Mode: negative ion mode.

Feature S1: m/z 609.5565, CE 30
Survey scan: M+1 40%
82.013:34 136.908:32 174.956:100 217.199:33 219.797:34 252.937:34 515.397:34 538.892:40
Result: Reads as inorganic or metal-containing ion. Confidence 0.65. tR 37.8 min.

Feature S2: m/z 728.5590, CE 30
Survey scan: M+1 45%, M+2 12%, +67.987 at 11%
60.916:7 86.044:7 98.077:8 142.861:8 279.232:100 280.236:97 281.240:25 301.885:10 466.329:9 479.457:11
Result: The ion is C41H79NO7P-. A better scan would help confirm this. tR 37.2 min.

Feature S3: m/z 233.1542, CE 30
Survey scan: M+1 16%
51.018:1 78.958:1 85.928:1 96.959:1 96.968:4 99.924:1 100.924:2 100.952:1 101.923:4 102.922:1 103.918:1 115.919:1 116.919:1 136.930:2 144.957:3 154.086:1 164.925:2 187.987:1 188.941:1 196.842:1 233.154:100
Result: Reads as inorganic or metal-containing ion. Confidence 0.80. tR 37.9 min.

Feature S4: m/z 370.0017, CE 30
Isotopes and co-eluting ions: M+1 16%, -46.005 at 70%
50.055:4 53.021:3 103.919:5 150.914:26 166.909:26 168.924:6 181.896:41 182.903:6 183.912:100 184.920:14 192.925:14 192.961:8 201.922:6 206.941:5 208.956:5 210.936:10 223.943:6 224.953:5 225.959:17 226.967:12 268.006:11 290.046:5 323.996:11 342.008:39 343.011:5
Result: Reads as inorganic or metal-containing ion. Confidence 0.80. tR 37.3 min.

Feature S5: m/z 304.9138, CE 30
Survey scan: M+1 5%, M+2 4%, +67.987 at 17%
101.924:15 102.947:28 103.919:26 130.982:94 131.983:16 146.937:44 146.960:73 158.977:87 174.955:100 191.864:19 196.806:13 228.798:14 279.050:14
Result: Reads as inorganic or metal-containing ion. Confidence 0.80. tR 37.5 min.

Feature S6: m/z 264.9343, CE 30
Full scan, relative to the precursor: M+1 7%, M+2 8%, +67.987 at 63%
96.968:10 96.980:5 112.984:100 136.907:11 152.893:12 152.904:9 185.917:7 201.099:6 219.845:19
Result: Reads as inorganic or metal-containing ion. Confidence 0.80. tR 38.1 min.

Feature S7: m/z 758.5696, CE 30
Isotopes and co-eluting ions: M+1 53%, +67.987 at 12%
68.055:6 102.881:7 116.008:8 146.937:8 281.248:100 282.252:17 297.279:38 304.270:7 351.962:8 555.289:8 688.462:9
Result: The ion is C42H81NO8P-. A better scan would help confirm this. tR 37.7 min.

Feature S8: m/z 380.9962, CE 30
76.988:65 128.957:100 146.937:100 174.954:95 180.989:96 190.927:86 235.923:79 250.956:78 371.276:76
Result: Reads as inorganic or metal-containing ion. Confidence 0.65. tR 37.4 min.

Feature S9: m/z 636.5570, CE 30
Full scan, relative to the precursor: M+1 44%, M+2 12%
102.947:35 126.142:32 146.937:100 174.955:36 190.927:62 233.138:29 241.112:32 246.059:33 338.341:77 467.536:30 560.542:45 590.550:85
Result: Ion formula probably C39H74NO5-. A better scan would help confirm this. tR 38.2 min.

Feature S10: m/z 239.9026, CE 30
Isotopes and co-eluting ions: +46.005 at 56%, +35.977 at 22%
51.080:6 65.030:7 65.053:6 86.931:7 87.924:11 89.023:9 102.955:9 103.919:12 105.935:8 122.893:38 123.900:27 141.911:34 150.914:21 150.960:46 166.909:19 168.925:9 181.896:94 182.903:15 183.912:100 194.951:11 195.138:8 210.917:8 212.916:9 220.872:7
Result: Reads as inorganic or metal-containing ion. Confidence 0.80. tR 37.4 min.

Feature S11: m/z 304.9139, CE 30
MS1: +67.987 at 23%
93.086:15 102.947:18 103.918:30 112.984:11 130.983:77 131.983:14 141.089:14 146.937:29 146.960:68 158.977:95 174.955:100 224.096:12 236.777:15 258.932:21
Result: Reads as inorganic or metal-containing ion. Confidence 0.80. tR 38.2 min.

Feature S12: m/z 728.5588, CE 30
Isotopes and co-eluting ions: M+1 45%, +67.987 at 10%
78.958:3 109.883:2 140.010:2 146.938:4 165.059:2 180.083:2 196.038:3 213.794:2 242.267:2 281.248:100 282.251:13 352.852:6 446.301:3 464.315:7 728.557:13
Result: The ion is C41H79NO7P-. A better scan would help confirm this. tR 38.2 min.

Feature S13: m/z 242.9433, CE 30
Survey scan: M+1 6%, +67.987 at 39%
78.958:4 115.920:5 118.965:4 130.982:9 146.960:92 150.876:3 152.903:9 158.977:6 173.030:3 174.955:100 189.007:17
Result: Reads as inorganic or metal-containing ion. A better scan would help confirm this. Confidence 0.78. tR 37.6 min.

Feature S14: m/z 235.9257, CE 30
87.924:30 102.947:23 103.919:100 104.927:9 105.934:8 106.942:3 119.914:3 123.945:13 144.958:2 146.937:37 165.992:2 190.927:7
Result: Reads as inorganic or metal-containing ion. Confidence 0.80. tR 37.2 min.

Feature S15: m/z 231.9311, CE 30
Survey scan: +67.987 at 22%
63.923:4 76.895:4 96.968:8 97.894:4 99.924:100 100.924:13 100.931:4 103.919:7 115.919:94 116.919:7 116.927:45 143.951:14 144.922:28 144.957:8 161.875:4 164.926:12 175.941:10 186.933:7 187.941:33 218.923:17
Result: Reads as inorganic or metal-containing ion. Confidence 0.80. tR 37.9 min.

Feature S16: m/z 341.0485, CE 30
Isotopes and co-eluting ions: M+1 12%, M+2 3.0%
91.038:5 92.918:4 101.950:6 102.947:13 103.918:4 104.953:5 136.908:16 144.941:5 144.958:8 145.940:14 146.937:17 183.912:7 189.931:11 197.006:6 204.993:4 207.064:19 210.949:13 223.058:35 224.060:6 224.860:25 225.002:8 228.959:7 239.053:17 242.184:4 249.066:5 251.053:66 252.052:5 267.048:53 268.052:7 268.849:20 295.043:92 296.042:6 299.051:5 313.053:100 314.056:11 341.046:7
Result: Losses from the precursor: CO to 313.053, CH2O2 to 295.043, C2H2O3 to 267.048. Formula candidates: C10H17N2O7S2- (55% of fragment height). tR 37.8 min.

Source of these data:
Source given for the study: Reticulitermes speratus
Instrument: Q Exactive
Run details: organism: Reticulitermes speratus; sex: female; tissue: Secondary queen midgut content; isolate: SQMC_MT548
Accession: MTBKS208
